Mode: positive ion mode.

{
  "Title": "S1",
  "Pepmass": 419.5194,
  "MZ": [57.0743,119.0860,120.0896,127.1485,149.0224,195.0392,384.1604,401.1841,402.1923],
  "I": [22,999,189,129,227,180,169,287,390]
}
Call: Fragments with one fitting formula: 127.1485 C9H19+, 119.0860 C9H11+. It comes off at 39 s.

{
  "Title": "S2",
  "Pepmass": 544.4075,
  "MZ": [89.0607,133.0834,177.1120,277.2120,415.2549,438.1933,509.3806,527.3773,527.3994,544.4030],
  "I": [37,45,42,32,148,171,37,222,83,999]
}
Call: Fragments with one fitting formula: 89.0607 C4H9O2+. Possible markers: 89.0607 (polyethylene glycol unit). It comes off at 47 s.

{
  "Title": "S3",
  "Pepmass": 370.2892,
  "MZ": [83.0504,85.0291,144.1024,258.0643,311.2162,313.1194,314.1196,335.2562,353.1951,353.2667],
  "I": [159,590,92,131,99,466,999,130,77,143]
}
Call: Fragments with one fitting formula: 144.1024 C7H14NO2+, 85.0291 C4H5O2+. It comes off at 51 s.

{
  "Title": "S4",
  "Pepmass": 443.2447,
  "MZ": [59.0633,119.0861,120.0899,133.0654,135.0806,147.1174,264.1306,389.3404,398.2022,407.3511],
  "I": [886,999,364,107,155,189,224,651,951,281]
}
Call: Fragments with one fitting formula: 147.1174 C11H15+, 119.0861 C9H11+. It comes off at 54 s.

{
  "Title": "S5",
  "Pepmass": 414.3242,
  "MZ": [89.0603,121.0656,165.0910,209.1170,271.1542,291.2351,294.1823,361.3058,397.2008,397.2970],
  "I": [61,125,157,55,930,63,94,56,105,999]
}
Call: Fragments with one fitting formula: 121.0656 C8H9O+, 89.0603 C4H9O2+. It comes off at 97 s.

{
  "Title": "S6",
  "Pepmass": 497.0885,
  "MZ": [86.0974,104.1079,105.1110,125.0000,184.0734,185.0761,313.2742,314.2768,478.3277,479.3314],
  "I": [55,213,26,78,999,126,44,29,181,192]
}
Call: Fragments with one fitting formula: 104.1079 C5H14NO+, 86.0974 C5H12N+. Possible markers: 104.1079 (choline). It comes off at 102 s.

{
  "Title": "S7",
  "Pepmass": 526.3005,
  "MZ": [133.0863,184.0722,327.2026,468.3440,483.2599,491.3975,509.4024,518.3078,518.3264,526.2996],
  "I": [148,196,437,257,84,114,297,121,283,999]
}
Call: Fragments with one fitting formula: 133.0863 C6H13O3+. Possible markers: 133.0863 (polyethylene glycol unit). It comes off at 103 s.

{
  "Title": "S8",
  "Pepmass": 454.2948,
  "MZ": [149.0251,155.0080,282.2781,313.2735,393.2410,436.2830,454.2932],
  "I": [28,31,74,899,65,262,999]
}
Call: Candidate ion formulas, none certain: C28H40NO4+ (41% of fragment height). The first would be C28H39NO4 as [M+H]+. It comes off at 105 s.

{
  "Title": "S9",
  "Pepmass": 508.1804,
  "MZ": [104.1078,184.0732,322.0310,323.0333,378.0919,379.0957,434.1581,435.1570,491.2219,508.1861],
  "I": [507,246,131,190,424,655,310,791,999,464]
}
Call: Fragments with one fitting formula: 104.1078 C5H14NO+. Possible markers: 104.1078 (choline). It comes off at 131 s.

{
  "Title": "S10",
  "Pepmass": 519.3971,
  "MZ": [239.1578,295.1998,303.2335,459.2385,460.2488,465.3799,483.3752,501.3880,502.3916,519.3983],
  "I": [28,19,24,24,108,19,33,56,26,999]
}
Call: Mass differences fit H2O to 501.3880. It comes off at 136 s.

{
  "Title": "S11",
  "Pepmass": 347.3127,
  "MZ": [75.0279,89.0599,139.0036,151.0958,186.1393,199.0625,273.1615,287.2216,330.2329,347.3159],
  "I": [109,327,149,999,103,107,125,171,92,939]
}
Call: Tentative composition C20H43O4+. A better scan would help confirm this. It comes off at 171 s.

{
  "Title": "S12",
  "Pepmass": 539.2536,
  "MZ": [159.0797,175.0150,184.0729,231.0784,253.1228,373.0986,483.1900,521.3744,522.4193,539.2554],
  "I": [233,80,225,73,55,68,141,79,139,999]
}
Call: Unknown. It comes off at 179 s.

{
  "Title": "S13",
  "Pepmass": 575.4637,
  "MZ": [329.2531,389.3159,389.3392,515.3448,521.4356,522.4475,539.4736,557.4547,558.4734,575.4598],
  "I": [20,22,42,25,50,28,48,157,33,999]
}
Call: Mass differences fit H2O to 557.4547, 3 H2O to 521.4356. It comes off at 197 s.

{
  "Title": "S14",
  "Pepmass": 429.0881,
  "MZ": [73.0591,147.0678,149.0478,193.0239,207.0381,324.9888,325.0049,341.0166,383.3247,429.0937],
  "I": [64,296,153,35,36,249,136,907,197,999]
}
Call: Likely siloxane background ion. It comes off at 241 s.

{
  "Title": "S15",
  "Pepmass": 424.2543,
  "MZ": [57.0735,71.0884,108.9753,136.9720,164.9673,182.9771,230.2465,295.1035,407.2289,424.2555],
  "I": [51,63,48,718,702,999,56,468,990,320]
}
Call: Ion C20H42NO4S2+, likely [M+NH4]+ of C20H38O4S2; structure open. It comes off at 246 s.
Peak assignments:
- 136.9720 = C3H5O2S2+
- 164.9673 = C4H5O3S2+
- 295.1035 = C12H23O4S2+
- 407.2289 = C20H39O4S2+ (NH3 lost)
- 424.2555 = C20H42NO4S2+ precursor
Ranked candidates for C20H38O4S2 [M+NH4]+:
- 0.29 CCCCC(CC)COC(=O)CSSCC(=O)OCC(CC)CCCC
- 0.14 CC(C)CCCCCOC(=O)CSSCC(=O)OCCCCCC(C)C
- 0.07 octyl 2-[(2-octoxy-2-oxoethyl)disulfanyl]acetate, CCCCCCCCOC(=O)CSSCC(=O)OCCCCCCCC
- 0.04 CCCCC(C)CCOC(=O)CSSCC(=O)OCCC(C)CCCC
- 0.03 CC(C)CCC(C)COC(=O)CSSCC(=O)OCC(C)CCC(C)C
- 0.43 other

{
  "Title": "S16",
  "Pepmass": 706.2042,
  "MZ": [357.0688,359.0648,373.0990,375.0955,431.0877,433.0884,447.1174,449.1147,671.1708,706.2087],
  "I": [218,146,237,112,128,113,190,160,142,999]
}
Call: Mass differences fit H2O + NH3 to 671.1708. It comes off at 291 s.

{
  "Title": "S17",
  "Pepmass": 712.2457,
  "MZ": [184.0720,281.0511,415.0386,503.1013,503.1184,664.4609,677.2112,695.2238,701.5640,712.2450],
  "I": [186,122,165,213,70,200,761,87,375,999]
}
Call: Mass differences fit NH3 to 695.2238, H2O + NH3 to 677.2112. It comes off at 324 s.

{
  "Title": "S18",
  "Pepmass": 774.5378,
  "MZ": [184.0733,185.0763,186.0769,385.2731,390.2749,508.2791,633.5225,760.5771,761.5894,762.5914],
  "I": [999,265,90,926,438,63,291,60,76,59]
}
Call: The ion is C45H77NO7P+. Class: Glycerophospholipids. A better scan would help confirm this. It comes off at 408 s.
Peak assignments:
- 184.0733 = C5H15NO4P+

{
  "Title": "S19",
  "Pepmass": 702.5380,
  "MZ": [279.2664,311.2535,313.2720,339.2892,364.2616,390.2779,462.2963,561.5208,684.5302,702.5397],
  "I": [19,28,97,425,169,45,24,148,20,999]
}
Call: Candidate ion formulas, none certain: C41H72N3O6+ (90% of fragment height). Mass differences fit C2H8NO4P to 561.5208. It comes off at 436 s.

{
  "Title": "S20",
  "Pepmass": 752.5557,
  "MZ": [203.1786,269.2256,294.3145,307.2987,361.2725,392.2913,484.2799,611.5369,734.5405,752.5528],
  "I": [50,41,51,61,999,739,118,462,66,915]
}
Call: Candidate ion formulas, none certain: C41H80NNaO7P+ (88% of fragment height). It comes off at 441 s.

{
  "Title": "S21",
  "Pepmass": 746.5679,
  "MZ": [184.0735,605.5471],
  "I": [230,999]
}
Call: The ion is C41H81NO8P+. A better scan would help confirm this. It comes off at 451 s.

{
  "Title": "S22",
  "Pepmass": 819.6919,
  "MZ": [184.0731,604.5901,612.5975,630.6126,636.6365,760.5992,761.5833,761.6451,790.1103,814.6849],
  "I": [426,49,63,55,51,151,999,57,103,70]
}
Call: Tentative composition C46H96N2O7P+. It comes off at 474 s.

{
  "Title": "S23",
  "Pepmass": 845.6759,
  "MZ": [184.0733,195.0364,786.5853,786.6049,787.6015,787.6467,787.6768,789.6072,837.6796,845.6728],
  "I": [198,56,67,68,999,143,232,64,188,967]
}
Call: Tentative composition C48H95NO8P+. What was isolated is the M+1 isotope of that ion. It comes off at 510 s.

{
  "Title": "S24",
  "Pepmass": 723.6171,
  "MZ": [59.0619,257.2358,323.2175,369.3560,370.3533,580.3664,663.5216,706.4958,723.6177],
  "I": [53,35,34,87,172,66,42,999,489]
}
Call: Tentative composition C43H83N2O6+. This ion alone may not settle the call. Some main peaks are unassigned, so the spectrum may be mixed. It comes off at 533 s.

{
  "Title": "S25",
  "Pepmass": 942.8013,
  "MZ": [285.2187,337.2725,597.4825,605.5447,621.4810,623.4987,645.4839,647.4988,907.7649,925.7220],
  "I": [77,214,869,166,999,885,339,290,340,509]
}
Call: Tentative composition C57H109NNaO7+. This ion alone may not settle the call. It comes off at 587 s.

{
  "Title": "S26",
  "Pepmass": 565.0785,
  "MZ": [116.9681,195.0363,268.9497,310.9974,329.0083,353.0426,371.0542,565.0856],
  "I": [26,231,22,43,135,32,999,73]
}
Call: Candidate ion formulas, none certain: C27H22N2O8PS+ (100% of fragment height). It comes off at 593 s.

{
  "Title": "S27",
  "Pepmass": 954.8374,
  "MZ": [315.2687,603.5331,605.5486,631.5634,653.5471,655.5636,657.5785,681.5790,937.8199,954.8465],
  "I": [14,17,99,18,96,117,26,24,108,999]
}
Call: The ion is C61H112NO6+. It comes off at 649 s.

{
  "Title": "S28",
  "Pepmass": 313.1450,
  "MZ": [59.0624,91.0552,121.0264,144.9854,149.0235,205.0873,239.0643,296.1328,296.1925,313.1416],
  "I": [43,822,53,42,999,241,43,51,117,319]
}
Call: Candidate ion formulas, none certain: C16H25O4S+ (49% of fragment height). Fragments with one fitting formula: 91.0552 C7H7+. Possible markers: 91.0552 (benzyl or tropylium). It comes off at 685 s.

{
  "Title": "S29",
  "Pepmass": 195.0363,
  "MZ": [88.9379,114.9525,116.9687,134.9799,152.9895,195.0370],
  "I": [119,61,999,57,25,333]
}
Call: Likely inorganic or metal-containing ion. It comes off at 687 s.

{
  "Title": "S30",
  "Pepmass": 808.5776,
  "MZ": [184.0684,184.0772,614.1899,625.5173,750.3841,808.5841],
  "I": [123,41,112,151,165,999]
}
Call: Tentative composition C44H84NNaO8P+. It comes off at 1074 s.

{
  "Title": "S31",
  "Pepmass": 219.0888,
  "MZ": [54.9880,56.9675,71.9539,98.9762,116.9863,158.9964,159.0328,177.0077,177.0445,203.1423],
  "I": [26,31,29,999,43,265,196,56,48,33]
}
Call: Likely metal adduct ion. It comes off at 1151 s.

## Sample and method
Method: positive mode
Run type: pooled QC
Study: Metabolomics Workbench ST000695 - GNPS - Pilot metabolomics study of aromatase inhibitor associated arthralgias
